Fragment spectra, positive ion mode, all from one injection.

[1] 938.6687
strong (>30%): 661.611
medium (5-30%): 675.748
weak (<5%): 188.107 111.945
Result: Ion C49H97NO13P+, likely [M+NH4]+ of C49H93O13P; structure open. Estimated probability 0.81.
Peaks: m/z 661.611 C43H81O4+

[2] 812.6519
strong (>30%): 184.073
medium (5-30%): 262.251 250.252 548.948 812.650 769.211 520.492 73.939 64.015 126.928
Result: Tentative composition C47H91NO7P+. Estimated probability 0.60.
Peaks: m/z 812.650 C47H91NO7P+ (precursor); m/z 262.251 C18H32N+; m/z 250.252 C17H32N+; m/z 184.073 C5H15NO4P+

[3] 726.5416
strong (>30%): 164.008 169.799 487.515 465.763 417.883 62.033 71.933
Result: Composition C39H78NNaO7P+; not identified further. This ion alone may not settle the call.

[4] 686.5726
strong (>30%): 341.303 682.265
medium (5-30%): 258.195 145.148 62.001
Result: Tentative composition C43H76NO5+.

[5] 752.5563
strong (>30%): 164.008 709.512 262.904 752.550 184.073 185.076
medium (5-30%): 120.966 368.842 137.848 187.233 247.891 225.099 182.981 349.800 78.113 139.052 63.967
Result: Ion C41H80NNaO7P+, likely [M+Na]+ of C41H80NO7P; structure open. Estimated probability 0.72.
Peaks: m/z 752.550 C41H80NNaO7P+ (precursor); m/z 709.512 C39H75NaO7P+ (loss of C2H5N); m/z 225.099 C11H15NO4+•; m/z 182.981 C5H5NaO4P+; m/z 164.008 C2H8NNaO4P+

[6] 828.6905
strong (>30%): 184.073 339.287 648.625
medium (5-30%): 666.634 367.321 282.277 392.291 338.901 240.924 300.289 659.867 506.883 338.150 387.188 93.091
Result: Neutral losses: C6H10O5 to 666.634, C6H12O6 to 648.625.

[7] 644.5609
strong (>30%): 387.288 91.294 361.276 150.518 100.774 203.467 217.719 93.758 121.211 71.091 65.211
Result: Ion C41H74NO4+, likely [M+NH4]+ of C41H70O4; structure open. Some main peaks are unassigned, so the spectrum may be mixed.

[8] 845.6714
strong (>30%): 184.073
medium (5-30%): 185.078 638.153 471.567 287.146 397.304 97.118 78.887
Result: Tentative composition C47H94N2O8P+.
Peaks: m/z 397.304 C22H41N2O4+; m/z 184.073 C5H15NO4P+

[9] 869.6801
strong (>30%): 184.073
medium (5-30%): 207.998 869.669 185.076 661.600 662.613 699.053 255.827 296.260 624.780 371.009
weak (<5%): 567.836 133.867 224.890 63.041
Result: Likely the lipid PC 42:3 (C50H94NO8P, [M+H]+). What was isolated is the M+1 isotope of that ion. Estimated probability 0.76.

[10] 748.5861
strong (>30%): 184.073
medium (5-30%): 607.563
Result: Tentative composition C41H83NO8P+. Class: Glycerophospholipids. Estimated probability 0.86.
Peaks: m/z 607.563 C39H75O4+ (loss of C2H8NO4P); m/z 184.073 C5H15NO4P+

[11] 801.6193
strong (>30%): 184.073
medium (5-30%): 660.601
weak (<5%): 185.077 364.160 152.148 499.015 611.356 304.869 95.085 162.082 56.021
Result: Composition C45H87NO8P+; not identified further. Class: Glycerophospholipids. What was isolated is the M+1 isotope of that ion. Estimated probability 0.93.

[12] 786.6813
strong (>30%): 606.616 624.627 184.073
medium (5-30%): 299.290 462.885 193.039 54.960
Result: Neutral losses: C6H10O5 to 624.627, C6H12O6 to 606.616.

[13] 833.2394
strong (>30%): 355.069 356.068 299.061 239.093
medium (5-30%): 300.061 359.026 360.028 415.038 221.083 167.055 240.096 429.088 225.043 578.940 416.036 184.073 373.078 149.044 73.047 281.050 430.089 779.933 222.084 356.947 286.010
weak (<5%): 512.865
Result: Likely siloxane background ion. Estimated probability 0.95.

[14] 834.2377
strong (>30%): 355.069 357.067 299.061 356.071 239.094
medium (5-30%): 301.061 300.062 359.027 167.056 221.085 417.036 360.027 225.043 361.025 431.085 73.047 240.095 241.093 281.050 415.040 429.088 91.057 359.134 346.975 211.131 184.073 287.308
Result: Likely siloxane background ion. Estimated probability 0.95.

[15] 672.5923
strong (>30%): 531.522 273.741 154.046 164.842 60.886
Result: Likely inorganic or metal-containing ion. Estimated probability 0.65.

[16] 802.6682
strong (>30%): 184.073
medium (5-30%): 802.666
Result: Likely the lipid PC O-38:1 (C46H92NO7P, [M+H]+). Estimated probability 0.89.
Peaks: m/z 802.666 C46H93NO7P+ (precursor); m/z 184.073 C5H15NO4P+

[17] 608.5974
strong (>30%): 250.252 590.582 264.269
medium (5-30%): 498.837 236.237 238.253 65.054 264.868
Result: Ion C39H78NO3+, likely [M+H]+ of C39H77NO3; structure open.

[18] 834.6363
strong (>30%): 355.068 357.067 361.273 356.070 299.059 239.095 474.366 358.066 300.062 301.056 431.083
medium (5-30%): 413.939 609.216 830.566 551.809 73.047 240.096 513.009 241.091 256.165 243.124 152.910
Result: Tentative composition C49H89NO7P+.

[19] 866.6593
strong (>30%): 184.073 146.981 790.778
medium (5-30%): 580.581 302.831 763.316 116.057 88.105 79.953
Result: Tentative composition C48H94NNaO8P+. Class: Glycerophospholipids. This ion alone may not settle the call. Estimated probability 0.87.
Peaks: m/z 580.581 C41H74N+; m/z 146.981 C2H5NaO4P+

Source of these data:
Organism: Homo sapiens
Mass spectrometer: Thermo Q Exactive Orbitrap
Strain: CWR22res
Genotype: empty vector control
Material: prostate cancer cells
Extract: butanol-methanol 1:1
Sample metadata: condition: CWR22res_EV; chromatography: Reversed phase; Acquity CSH C18 (100 x 2.1mm, 1.7um)
Study: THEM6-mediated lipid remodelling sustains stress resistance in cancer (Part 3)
